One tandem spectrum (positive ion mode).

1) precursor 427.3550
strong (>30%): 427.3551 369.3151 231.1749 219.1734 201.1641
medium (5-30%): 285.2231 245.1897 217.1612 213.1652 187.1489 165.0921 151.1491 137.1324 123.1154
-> Tentative composition C29H47O2+. Retention time: 11.4 min.

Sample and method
Source given for the study: eudicotyledons
Acquired on: Maxis II q-TOF
Preparation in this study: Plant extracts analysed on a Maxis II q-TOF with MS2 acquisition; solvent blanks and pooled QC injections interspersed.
Study: Various plant parts
Keywords: Euphorbia, LC-MS
